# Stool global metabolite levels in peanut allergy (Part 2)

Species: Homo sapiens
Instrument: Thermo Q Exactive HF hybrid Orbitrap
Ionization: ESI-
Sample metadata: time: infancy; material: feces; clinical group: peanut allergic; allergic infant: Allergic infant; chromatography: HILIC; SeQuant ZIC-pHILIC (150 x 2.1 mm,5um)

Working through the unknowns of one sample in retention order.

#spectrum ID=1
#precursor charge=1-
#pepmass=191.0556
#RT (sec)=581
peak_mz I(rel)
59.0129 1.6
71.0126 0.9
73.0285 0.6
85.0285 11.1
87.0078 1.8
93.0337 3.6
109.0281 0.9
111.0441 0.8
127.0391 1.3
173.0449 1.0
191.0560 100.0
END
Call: Ion formula C7H11O6-; adduct and structure open. A better scan would help confirm this.

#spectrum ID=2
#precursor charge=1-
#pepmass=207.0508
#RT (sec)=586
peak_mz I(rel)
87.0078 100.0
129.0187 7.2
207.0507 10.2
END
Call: Tentative composition C7H11O7-.

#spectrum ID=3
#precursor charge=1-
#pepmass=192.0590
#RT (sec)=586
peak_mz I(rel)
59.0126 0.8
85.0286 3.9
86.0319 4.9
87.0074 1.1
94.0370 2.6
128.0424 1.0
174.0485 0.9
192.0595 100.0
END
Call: Losses from the precursor: H2O to 174.0485, CH2O2 + H2O to 128.0424.

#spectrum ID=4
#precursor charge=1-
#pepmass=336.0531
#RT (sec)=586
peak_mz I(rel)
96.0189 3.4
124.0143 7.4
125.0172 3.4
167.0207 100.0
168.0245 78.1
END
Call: Tentative composition C10H7N8O6-. What was isolated is the M+1 isotope of that ion.

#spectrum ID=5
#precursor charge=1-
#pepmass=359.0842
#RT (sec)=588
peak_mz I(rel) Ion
124.0144 7.6
167.0206 100.0 C4H7O7-
END
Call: Tentative composition C11H19O13-. This ion alone may not settle the call.

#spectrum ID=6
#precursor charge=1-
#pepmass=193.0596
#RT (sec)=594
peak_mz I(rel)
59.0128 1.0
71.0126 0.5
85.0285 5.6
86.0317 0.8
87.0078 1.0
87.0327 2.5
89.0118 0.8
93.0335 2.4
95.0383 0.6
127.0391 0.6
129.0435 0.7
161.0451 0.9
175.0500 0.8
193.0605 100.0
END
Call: Losses from the precursor: H2O to 175.0500, CH2O2 + H2O to 129.0435.

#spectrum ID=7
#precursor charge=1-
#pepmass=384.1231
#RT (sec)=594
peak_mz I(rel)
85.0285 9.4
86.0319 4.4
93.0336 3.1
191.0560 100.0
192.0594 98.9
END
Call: Tentative composition C14H23O12-. What was isolated is the M+1 isotope of that ion.

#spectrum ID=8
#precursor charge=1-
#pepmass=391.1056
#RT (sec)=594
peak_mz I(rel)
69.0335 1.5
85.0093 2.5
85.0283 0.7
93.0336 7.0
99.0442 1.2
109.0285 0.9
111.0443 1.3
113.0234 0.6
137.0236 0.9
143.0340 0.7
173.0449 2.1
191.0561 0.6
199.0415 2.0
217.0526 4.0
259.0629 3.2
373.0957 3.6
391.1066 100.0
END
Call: Losses from the precursor: H2O to 373.0957, C5H8O4 to 259.0629. Formula candidates: C20H15N4O5- 0.61. Top candidate: [M-H]- of C20H16N4O5. Under C20H15N4O5-: assigned ions: 373.0957 C20H13N4O4-, 199.0415 C12H7O3-.

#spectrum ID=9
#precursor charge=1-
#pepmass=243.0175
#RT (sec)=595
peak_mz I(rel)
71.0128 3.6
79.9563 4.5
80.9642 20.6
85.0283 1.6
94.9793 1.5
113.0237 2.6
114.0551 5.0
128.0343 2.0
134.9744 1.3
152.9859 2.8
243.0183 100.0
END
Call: Losses from the precursor: C6H10O5 to 80.9642. Fragments with one fitting formula: 113.0237 C5H5O3-.

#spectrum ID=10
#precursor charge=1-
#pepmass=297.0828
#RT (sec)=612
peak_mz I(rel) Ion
59.0128 5.6
71.0128 13.5
115.0027 5.8
133.0135 6.4 C4H5O5-
181.0715 100.0 C6H13O6-
297.0833 31.9 C10H17O10- (precursor)
END
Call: Tentative composition C10H17O10-. This ion alone may not settle the call.

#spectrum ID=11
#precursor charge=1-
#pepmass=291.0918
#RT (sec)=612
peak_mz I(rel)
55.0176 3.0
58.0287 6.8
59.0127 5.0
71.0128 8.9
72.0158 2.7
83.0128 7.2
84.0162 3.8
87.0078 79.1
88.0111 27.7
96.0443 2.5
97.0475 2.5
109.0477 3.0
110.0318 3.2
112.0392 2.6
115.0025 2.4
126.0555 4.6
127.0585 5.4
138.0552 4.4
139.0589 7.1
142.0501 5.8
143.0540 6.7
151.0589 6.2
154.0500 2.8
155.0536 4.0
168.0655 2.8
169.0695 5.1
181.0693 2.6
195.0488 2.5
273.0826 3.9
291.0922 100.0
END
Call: Tentative composition C11H16NO8-. What was isolated is the M+1 isotope of that ion.

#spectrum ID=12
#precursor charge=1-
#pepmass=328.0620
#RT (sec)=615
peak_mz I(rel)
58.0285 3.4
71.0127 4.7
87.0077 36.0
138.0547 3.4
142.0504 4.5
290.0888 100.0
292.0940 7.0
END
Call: Ion C11H17ClNO8-, likely [M+Cl]- of C11H17NO8; structure open. What was isolated is the M+2 isotope of that ion.

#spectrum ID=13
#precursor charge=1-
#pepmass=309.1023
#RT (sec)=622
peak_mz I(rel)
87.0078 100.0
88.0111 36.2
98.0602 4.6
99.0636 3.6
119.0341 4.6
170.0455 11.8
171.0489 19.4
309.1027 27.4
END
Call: Ion formula C11H18NO9-; adduct and structure open. What was isolated is the M+1 isotope of that ion.

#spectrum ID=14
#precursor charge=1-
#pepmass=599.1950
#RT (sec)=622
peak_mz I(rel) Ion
87.0078 63.4
98.0601 4.2
119.0342 3.8
170.0454 16.5 C7H8NO4-
308.0993 100.0 C11H18NO9-
END
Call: [M-H]- of C22H36N2O17; a weak lead is alpha-Neu5Ac-(2->8)-Neu5Ac, CC(=O)NC1C(O)CC(OC(CO)C(O)C2OC(O)(C(=O)O)CC(O)C2NC(C)=O)(C(=O)O)OC1C(O)C(O)CO or something close to it. Class: Organooxygen compounds.
Chance of each structure for C22H36N2O17 [M-H]-: 0.42 alpha-Neu5Ac-(2->8)-Neu5Ac, CC(=O)NC1C(O)CC(OC(CO)C(O)C2OC(O)(C(=O)O)CC(O)C2NC(C)=O)(C(=O)O)OC1C(O)C(O)CO; 0.20 alpha-NeuNAc-(2->9)-NeuNAc, CC(=O)NC1C(O)CC(O)(C(=O)O)OC1C(O)C(O)COC1(C(=O)O)CC(O)C(NC(C)=O)C(C(O)C(O)CO)O1; 0.38 not listed

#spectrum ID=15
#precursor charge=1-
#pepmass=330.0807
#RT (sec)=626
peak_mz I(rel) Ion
87.0078 49.2
100.0394 22.6
169.0118 23.4 C5H6NaO5-
210.0387 100.0 C7H9NNaO5-
330.0811 8.2 C11H17NNaO9- (precursor)
END
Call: [M+Na-2H]- of C11H19NO9, probably N-acetylneuraminate, CC(=O)NC1C(O)CC(O)(C(=O)O)OC1C(O)C(O)CO. Class: Organooxygen compounds. This ion alone may not settle the call.

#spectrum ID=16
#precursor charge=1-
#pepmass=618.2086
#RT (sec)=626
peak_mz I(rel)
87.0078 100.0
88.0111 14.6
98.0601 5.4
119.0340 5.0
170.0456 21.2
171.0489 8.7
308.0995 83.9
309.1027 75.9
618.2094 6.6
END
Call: Ion formula C22H37N2O18-; adduct and structure open. What was isolated is the M+1 isotope of that ion.
